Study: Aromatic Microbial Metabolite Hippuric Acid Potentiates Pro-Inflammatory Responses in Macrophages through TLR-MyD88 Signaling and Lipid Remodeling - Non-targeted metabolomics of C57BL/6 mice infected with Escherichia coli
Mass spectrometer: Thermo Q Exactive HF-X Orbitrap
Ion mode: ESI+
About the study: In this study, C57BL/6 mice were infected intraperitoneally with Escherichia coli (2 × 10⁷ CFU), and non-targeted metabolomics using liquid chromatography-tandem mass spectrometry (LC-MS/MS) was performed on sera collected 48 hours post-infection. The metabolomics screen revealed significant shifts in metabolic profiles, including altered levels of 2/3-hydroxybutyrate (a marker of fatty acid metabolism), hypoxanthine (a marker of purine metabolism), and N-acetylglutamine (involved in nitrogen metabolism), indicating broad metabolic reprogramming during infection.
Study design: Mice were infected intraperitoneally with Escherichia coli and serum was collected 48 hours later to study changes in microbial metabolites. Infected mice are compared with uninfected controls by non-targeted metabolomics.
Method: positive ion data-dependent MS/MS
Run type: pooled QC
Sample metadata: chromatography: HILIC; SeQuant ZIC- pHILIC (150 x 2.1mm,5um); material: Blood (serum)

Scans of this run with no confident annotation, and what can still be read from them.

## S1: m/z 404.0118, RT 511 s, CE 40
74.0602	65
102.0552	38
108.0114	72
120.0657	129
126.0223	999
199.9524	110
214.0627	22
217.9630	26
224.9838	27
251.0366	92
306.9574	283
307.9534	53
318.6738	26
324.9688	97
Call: Low-mass fragments fit 120.0657 C4H10NO3+, 74.0602 C3H8NO+.

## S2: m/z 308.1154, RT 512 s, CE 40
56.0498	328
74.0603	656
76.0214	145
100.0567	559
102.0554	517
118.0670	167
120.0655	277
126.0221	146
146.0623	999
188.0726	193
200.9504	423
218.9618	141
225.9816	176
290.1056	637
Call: Neutral losses: H2O to 290.1056, C6H10O5 to 146.0623. Low-mass fragments fit 120.0655 C4H10NO3+, 102.0554 C4H8NO2+, 74.0603 C3H8NO+, 56.0498 C3H6N+.

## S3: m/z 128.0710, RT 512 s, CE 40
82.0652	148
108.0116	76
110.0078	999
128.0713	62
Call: Ion formula probably C6H10NO2+. May be an in-source fragment. The spectrum may be mixed.

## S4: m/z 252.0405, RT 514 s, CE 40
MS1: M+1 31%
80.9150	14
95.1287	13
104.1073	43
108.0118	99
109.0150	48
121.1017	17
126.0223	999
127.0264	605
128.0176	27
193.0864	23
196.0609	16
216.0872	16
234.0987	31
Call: Composition C4H15N2O6S2+; not identified further. The selected precursor is its M+1 isotope peak. Confidence 0.97.

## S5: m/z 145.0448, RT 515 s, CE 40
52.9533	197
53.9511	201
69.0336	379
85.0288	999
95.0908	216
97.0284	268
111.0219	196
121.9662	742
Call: Low-mass fragments fit 69.0336 C4H5O+. The spectrum may be mixed.

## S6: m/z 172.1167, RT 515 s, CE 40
55.0547	65	C4H7+ (loss of C5H11NS)
67.0545	561	C5H7+ (loss of C4H11NS)
71.0494	44
81.0700	95	C6H9+ (loss of C3H9NS)
83.0856	70	C6H11+ (loss of C3H7NS)
95.0859	57	C7H11+ (loss of C2H7NS)
109.1016	763	C8H13+ (loss of CH5NS)
119.0858	57
125.1077	58
126.0918	71
126.1114	380
155.0900	69	C9H15S+ (loss of NH3)
155.1071	176
172.1165	999	precursor
Call: Ion formula probably C9H18NS+. Confidence 0.80. The spectrum may be mixed.

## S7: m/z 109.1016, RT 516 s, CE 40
53.0389	342	C4H5+ (loss of C4H8)
55.0181	137
60.9077	79
67.0546	813	C5H7+ (loss of C3H6)
67.9463	88
69.0705	91	C5H9+ (loss of C3H4)
79.0544	160	C6H7+ (loss of C2H6)
81.0338	999
81.0700	332	C6H9+ (loss of C2H4)
81.0851	87
109.1015	877	precursor
Call: Composition C8H13+; not identified further. Confidence 1.00. The spectrum may be mixed.

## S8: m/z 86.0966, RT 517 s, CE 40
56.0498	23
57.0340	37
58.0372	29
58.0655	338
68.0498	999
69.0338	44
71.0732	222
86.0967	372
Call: Composition C5H12N+; not identified further. May be an in-source fragment. The spectrum may be mixed.

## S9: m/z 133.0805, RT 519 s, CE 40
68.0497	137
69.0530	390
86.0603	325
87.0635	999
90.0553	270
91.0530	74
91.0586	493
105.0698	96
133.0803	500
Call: Composition C4H10N3O2+; not identified further. The selected precursor is its M+1 isotope peak. The spectrum may be mixed.

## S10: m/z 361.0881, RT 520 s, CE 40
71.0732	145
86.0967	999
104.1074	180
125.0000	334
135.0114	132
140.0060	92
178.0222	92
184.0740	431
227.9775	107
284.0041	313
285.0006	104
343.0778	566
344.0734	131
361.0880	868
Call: Neutral losses: H2O to 343.0778. Low-mass fragments fit 104.1074 C5H14NO+, 86.0967 C5H12N+. Often a marker: 104.1074 (choline); isomers are possible.

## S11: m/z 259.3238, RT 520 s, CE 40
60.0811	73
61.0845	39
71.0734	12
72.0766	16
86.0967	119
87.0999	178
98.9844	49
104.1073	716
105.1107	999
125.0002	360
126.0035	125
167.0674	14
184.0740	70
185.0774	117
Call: Unknown. The spectrum may be mixed.

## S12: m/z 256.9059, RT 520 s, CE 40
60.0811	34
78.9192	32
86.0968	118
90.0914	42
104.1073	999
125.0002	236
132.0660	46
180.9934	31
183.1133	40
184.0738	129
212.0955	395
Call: Unassigned.

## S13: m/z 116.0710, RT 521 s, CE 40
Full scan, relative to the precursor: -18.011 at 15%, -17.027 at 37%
70.0654	999	C4H8N+ (loss of CH2O2)
72.0808	47	C4H10N+ (loss of CO2)
74.9279	113
74.9378	437
92.9486	165
98.0966	76
116.0711	326	precursor
Call: Likely Proline, O=C(O)C1CCCN1 or a close isomer (C5H9NO2, [M+H]+). Confidence 0.84.
Candidates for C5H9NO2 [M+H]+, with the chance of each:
Proline, O=C(O)C1CCCN1 (0.24)
not listed (0.76)

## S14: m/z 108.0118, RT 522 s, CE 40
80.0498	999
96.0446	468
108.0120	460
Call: Composition C2H6NO2S+; not identified further. This ion alone may not settle the call.

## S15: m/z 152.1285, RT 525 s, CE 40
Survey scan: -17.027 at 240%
50.0653	43
59.0495	148	C3H7O+ (loss of C3H11NO2)
73.0650	999	C4H9O+ (loss of C2H9NO2)
89.0599	441	C4H9O2+ (loss of C2H9NO)
90.0636	86
107.0490	54
108.0807	49
124.0090	44
124.0877	44
134.0607	48
135.1020	275	C6H15O3+ (loss of NH3)
137.0956	94
Call: [M+NH4]+ of C6H14O3; a weak lead is 2-(2-Ethoxyethoxy)ethanol, CCOCCOCCO or something close to it. Confidence 0.52.
Candidates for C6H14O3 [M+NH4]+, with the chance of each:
2-(2-Ethoxyethoxy)ethanol, CCOCCOCCO (0.47)
not listed (0.53)

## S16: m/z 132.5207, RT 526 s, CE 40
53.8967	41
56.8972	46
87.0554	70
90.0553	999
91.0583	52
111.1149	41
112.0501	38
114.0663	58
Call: No confident match or formula. The spectrum may be mixed.

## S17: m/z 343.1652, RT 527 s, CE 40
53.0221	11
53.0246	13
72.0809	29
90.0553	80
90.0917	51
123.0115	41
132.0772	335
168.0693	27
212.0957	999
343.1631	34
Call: Low-mass fragments fit 90.0917 C4H12NO+, 90.0553 C3H8NO2+.

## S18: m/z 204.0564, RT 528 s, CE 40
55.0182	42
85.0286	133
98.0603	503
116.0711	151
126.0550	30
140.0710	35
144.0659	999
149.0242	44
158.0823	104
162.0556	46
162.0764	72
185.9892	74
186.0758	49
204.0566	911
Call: Low-mass fragments fit 144.0659 C6H10NO3+.

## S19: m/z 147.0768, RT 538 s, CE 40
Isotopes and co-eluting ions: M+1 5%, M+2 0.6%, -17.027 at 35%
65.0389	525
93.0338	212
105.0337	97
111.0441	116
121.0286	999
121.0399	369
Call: Ion C5H11N2O3+, likely [M+H]+ of C5H10N2O3; structure open. Some main peaks are unassigned, so the spectrum may be mixed.

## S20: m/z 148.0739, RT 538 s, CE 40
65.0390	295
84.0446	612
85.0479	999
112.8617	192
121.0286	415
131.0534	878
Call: Low-mass fragments fit 84.0446 C4H6NO+, 65.0390 C5H5+. Often a marker: 84.0446 (glutamate or glutamine fragment); isomers are possible. The spectrum may be mixed.

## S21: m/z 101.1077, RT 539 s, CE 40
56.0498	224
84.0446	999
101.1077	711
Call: Ion C5H13N2+, likely [M+H]+ of C5H12N2; structure open. Some main peaks are unassigned, so the spectrum may be mixed. The spectrum may be mixed.

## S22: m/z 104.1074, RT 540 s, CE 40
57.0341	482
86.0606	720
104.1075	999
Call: Composition C5H14NO+; not identified further. May be an in-source fragment. The spectrum may be mixed.

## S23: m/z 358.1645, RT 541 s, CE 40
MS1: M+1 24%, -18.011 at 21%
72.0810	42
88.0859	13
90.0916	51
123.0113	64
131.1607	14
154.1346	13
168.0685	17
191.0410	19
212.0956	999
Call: Low-mass fragments fit 90.0916 C4H12NO+.

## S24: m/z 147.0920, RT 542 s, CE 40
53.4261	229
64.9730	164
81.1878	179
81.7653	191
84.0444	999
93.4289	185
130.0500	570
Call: Ion formula probably C9H11N2+. Some main peaks are unassigned, so the spectrum may be mixed. The spectrum may be mixed.

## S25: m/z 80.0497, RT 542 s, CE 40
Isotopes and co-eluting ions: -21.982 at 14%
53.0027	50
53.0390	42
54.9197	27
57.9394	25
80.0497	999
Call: Ion formula probably C5H6N+.

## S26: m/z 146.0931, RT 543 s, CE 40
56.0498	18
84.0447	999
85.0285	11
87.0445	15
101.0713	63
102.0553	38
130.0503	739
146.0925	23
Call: Low-mass fragments fit 101.0713 C4H9N2O+, 84.0447 C4H6NO+. Often a marker: 84.0447 (glutamate or glutamine fragment); isomers are possible. The spectrum may be mixed.

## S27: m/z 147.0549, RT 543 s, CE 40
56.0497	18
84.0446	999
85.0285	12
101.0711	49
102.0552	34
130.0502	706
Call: Low-mass fragments fit 130.0502 C5H8NO3+, 84.0446 C4H6NO+. Often a marker: 84.0446 (glutamate or glutamine fragment); isomers are possible. The spectrum may be mixed.

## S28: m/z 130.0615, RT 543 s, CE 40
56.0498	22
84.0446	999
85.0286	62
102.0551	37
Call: Composition C4H8N3O2+; not identified further. The spectrum may be mixed.

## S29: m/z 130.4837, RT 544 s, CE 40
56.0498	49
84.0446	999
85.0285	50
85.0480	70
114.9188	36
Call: No annotation. The spectrum may be mixed.
